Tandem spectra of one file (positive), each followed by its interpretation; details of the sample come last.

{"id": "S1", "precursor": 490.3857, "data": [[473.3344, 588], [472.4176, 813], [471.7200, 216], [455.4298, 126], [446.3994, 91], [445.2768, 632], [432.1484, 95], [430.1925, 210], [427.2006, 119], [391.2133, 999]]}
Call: Best ion formula, uncertain: C30H52NO4+. Much of the strong signal is not assigned to this ion. It comes off at 77.1 min.

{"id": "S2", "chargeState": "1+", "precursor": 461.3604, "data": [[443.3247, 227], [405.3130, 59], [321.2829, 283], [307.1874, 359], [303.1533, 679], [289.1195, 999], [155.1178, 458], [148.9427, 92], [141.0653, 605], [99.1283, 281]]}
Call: The ion is C29H49O4+. This scan alone may not settle the call. Much of the strong signal is not assigned to this ion. It comes off at 77.0 min.

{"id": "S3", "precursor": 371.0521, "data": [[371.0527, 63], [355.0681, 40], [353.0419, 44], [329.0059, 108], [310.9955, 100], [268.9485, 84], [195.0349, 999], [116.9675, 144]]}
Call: Likely metal adduct ion. This scan alone may not settle the call. It comes off at 77.4 min.

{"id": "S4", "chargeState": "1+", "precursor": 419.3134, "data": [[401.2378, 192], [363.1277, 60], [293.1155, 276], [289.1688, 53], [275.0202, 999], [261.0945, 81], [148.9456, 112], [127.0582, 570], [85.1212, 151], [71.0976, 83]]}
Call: The ion is C26H43O4+. This scan alone may not settle the call. Much of the strong signal is not assigned to this ion. It comes off at 77.7 min.

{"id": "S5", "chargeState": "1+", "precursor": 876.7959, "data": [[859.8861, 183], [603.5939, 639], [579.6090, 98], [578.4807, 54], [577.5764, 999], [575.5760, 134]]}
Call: The ion is C55H106NO6+. This scan alone may not settle the call. It comes off at 77.2 min.
Fragment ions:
- 575.5760 = C39H75O2+

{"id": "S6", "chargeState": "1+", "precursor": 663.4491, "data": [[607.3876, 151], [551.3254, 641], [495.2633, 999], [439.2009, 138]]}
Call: [M+H]+ of C42H63O4P, probably Tris(2,4-di-tert-butylphenyl)phosphate, CC(C)(C)c1ccc(OP(=O)(Oc2ccc(C(C)(C)C)cc2C(C)(C)C)Oc2ccc(C(C)(C)C)cc2C(C)(C)C)c(C(C)(C)C)c1. It comes off at 77.7 min.
Fragment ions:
- 439.2009 = C26H32O4P+
- 495.2633 = C30H40O4P+
- 551.3254 = C34H48O4P+
- 607.3876 = C38H56O4P+
Possible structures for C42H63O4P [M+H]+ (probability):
- Tris(2,4-di-tert-butylphenyl)phosphate, CC(C)(C)c1ccc(OP(=O)(Oc2ccc(C(C)(C)C)cc2C(C)(C)C)Oc2ccc(C(C)(C)C)cc2C(C)(C)C)c(C(C)(C)C)c1 (0.80)
- tris(3,5-ditert-butylphenyl) phosphate, CC(C)(C)c1cc(OP(=O)(Oc2cc(C(C)(C)C)cc(C(C)(C)C)c2)Oc2cc(C(C)(C)C)cc(C(C)(C)C)c2)cc(C(C)(C)C)c1 (0.04)
- other (0.16)

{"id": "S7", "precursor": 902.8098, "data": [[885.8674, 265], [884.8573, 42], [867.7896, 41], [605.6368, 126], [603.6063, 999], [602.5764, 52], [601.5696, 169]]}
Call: Best ion formula, uncertain: C57H108NO6+. It comes off at 77.6 min.
Fragment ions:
- 603.6063 = C41H79O2+

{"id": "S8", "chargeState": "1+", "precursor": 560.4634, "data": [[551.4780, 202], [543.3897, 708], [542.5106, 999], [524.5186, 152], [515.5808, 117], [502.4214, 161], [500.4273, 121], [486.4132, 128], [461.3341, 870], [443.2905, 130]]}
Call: Best ion formula, uncertain: C35H62NO4+. This scan alone may not settle the call. Much of the strong signal is not assigned to this ion. It comes off at 77.1 min.

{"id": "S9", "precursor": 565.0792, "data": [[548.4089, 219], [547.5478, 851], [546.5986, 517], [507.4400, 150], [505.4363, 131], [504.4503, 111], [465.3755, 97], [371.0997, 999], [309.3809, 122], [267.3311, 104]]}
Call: Tentatively dTDP-D-glucose, Cc1cn(C2CC(O)C(COP(=O)(O)OP(=O)(O)OC3OC(CO)C(O)C(O)C3O)O2)c(=O)[nH]c1=O or a related isomer (C16H26N2O16P2, [M+H]+). It comes off at 77.5 min.

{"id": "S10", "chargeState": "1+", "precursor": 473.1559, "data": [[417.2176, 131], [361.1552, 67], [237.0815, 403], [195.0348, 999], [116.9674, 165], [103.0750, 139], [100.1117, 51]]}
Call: Fragments with one fitting formula: 103.0750 C5H11O2+, 100.1117 C6H14N+. No confident formula. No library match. It comes off at 77.3 min.

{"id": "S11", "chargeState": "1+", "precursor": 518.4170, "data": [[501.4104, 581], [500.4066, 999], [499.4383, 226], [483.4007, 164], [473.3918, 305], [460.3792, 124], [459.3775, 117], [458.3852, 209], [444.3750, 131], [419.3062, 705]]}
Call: Best ion formula, uncertain: C32H56NO4+. It comes off at 77.5 min.

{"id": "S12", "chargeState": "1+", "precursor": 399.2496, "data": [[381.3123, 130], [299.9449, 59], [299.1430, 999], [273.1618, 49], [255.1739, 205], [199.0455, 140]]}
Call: The ion is C18H40O7P+. This scan alone may not settle the call. Much of the strong signal is not assigned to this ion. It comes off at 77.2 min.

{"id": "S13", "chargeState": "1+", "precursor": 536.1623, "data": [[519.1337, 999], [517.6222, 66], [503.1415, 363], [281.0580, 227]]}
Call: Likely siloxane background ion. This scan alone may not settle the call. It comes off at 76.8 min.

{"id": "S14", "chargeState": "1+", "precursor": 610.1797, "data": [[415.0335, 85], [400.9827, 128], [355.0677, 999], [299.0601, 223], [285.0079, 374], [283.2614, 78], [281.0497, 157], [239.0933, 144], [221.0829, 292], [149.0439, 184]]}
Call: Fragments with one fitting formula: 149.0439 C5H9O5+. No confident formula. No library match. It comes off at 77.8 min.

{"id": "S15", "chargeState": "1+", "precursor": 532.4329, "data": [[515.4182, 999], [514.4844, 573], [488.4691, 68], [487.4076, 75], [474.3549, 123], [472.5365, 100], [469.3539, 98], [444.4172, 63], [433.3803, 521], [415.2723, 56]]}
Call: Best ion formula, uncertain: C33H58NO4+. It comes off at 77.1 min.

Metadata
Source: Mus musculus
Instrument: LTQ Orbitrap Velos Pro
Sample metadata: material: lung; time: 7 days; method: lipidomics LC-MS/MS positive mode, LTQ Orbitrap Velos Pro
Project: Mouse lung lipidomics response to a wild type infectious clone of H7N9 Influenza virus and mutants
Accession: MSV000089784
